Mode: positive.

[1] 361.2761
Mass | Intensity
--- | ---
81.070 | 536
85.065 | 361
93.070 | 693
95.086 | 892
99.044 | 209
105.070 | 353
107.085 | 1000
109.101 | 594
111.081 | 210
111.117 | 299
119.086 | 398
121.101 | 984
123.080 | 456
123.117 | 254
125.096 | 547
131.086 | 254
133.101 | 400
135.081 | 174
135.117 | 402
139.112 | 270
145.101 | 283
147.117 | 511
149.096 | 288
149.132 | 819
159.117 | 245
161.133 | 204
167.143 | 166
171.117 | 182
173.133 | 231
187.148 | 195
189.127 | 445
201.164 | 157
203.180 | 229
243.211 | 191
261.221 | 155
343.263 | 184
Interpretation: Small ions: 161.133 C12H17+, 159.117 C12H15+, 149.132 C11H17+, 149.096 C10H13O+, 147.117 C11H15+, 145.101 C11H13+, 139.112 C9H15O+, 135.117 C10H15+, 135.081 C9H11O+, 133.101 C10H13+, 131.086 C10H11+, 123.117 C9H15+, 123.080 C8H11O+, 121.101 C9H13+, 119.086 C9H11+, 111.117 C8H15+, 111.081 C7H11O+, 109.101 C8H13+, 107.085 C8H11+, 105.070 C8H9+, 99.044 C5H7O2+, 95.086 C7H11+, 93.070 C7H9+, 85.065 C5H9O+, 81.070 C6H9+. Formula candidates: C20H41O3S+, score 0.36. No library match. It comes off at 324 s.

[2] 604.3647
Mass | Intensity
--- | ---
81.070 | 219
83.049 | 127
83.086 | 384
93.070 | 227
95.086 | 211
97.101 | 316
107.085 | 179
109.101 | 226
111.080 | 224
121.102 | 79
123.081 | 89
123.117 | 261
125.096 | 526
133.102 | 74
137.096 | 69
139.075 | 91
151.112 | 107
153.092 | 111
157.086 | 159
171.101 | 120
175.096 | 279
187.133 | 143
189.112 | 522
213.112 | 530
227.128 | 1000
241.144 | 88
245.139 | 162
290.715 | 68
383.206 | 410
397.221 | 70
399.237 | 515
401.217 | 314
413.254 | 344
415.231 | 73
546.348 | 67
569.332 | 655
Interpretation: Small ions: 171.101 C9H15O3+, 157.086 C8H13O3+, 151.112 C10H15O+, 137.096 C9H13O+, 123.117 C9H15+, 121.102 C9H13+, 111.080 C7H11O+, 109.101 C8H13+, 107.085 C8H11+, 97.101 C7H13+, 95.086 C7H11+, 93.070 C7H9+, 83.086 C6H11+, 83.049 C5H7O+, 81.070 C6H9+. No confident formula. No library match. It comes off at 326 s.

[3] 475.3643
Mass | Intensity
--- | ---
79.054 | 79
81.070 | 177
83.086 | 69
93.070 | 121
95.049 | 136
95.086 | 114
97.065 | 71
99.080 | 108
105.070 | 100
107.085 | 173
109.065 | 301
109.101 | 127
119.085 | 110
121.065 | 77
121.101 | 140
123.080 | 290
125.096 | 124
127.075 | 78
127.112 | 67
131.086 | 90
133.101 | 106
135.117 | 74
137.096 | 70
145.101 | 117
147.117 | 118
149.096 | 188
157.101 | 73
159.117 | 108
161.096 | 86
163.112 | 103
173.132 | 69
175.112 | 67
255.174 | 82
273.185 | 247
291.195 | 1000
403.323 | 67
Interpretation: Small ions: 173.132 C13H17+, 163.112 C11H15O+, 159.117 C12H15+, 157.101 C12H13+, 149.096 C10H13O+, 147.117 C11H15+, 145.101 C11H13+, 137.096 C9H13O+, 135.117 C10H15+, 133.101 C10H13+, 131.086 C10H11+, 127.112 C8H15O+, 127.075 C7H11O2+, 123.080 C8H11O+, 121.101 C9H13+, 121.065 C8H9O+, 119.085 C9H11+, 109.101 C8H13+, 109.065 C7H9O+, 107.085 C8H11+, 105.070 C8H9+, 99.080 C6H11O+, 97.065 C6H9O+, 95.086 C7H11+, 95.049 C6H7O+, 93.070 C7H9+, 83.086 C6H11+, 81.070 C6H9+, 79.054 C6H7+. Formula candidates: C27H47N4O3+, score 0.40. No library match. It comes off at 334 s.

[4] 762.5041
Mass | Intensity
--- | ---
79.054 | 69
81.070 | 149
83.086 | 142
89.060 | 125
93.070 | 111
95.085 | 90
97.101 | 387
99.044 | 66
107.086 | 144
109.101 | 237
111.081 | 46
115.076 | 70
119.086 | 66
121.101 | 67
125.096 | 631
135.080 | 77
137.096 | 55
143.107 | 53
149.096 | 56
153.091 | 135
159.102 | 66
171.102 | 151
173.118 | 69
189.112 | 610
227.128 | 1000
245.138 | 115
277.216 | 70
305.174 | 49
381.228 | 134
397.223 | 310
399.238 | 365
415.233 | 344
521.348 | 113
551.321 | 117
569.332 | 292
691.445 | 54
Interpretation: Likely formula C39H68O13 ([M+NH4]+, ion C39H72NO13+). It comes off at 336 s.
Assigned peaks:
- 79.054 C6H7+
- 81.070 C6H9+
- 83.086 C6H11+
- 89.060 C4H9O2+
- 93.070 C7H9+
- 95.085 C7H11+
- 97.101 C7H13+
- 99.044 C5H7O2+
- 107.086 C8H11+
- 109.101 C8H13+
- 111.081 C7H11O+
- 115.076 C6H11O2+
- 119.086 C9H11+
- 121.101 C9H13+
- 135.080 C9H11O+
- 137.096 C9H13O+
- 143.107 C8H15O2+
- 149.096 C10H13O+
- 153.091 C9H13O2+
- 159.102 C8H15O3+
- 171.102 C9H15O3+
- 173.118 C9H17O3+
- 189.112 C9H17O4+
- 227.128 C12H19O4+
- 245.138 C12H21O5+
- 277.216 C18H29O2+
- 305.174 C18H25O4+
- 381.228 C21H33O6+
- 397.223 C21H33O7+
- 399.238 C21H35O7+
- 415.233 C21H35O8+

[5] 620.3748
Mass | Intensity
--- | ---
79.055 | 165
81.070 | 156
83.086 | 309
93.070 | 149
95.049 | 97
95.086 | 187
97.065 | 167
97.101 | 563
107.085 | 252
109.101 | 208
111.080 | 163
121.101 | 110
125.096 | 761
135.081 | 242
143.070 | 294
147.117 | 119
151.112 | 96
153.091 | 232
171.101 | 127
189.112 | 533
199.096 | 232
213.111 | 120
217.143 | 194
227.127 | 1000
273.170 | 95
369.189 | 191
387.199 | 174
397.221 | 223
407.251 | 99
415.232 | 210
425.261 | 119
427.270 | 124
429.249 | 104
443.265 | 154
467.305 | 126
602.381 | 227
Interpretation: Ion formula probably C28H59O12S+. The selected precursor is its M+1 isotope peak. It comes off at 340 s.

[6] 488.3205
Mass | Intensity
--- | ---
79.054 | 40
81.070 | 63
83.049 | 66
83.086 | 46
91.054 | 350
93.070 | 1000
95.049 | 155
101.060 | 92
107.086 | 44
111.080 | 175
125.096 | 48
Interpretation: Small ions: 111.080 C7H11O+, 101.060 C5H9O2+, 95.049 C6H7O+, 93.070 C7H9+, 91.054 C7H7+, 83.049 C5H7O+, 81.070 C6H9+. Possible markers: 91.054 (benzyl or tropylium). Formula candidates: C25H46NO8+, score 0.43. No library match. It comes off at 342 s.

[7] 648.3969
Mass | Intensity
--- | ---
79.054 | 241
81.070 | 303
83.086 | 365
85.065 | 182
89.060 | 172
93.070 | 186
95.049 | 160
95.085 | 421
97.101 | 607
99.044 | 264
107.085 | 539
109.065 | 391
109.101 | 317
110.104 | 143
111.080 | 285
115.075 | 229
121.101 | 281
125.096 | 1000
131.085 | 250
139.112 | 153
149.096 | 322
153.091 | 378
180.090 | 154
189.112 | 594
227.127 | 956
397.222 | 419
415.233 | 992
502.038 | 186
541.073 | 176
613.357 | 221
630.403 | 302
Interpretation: Likely formula C32H54O12 ([M+NH4]+, ion C32H58NO12+). This scan alone may not settle the call. It comes off at 344 s.
Assigned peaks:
- 79.054 C6H7+
- 81.070 C6H9+
- 83.086 C6H11+
- 85.065 C5H9O+
- 89.060 C4H9O2+
- 93.070 C7H9+
- 95.049 C6H7O+
- 95.085 C7H11+
- 97.101 C7H13+
- 99.044 C5H7O2+
- 107.085 C8H11+
- 109.065 C7H9O+
- 109.101 C8H13+
- 111.080 C7H11O+
- 115.075 C6H11O2+
- 121.101 C9H13+
- 131.085 C10H11+
- 139.112 C9H15O+
- 149.096 C10H13O+
- 153.091 C9H13O2+
- 189.112 C9H17O4+
- 227.127 C12H19O4+
- 397.222 C21H33O7+
- 415.233 C21H35O8+
- 613.357 C32H53O11+ (loss of H2O + NH3)

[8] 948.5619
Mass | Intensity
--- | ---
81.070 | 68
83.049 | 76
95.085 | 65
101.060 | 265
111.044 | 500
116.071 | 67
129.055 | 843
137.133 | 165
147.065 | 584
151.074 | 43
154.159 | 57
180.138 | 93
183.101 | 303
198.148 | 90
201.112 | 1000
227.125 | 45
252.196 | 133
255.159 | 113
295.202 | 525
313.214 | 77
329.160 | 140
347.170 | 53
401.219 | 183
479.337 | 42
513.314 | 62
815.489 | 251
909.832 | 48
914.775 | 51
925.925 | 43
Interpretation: Small ions: 154.159 C10H20N+, 147.065 C6H11O4+, 137.133 C10H17+, 129.055 C6H9O3+, 116.071 C5H10NO2+, 111.044 C6H7O2+, 101.060 C5H9O2+, 95.085 C7H11+, 83.049 C5H7O+, 81.070 C6H9+. No confident formula. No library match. It comes off at 345 s.

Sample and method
Source given for the study: Homo sapiens
Instrument: Q Exactive
Sample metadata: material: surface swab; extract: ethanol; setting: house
Title: Homechem LCMS data
Tags: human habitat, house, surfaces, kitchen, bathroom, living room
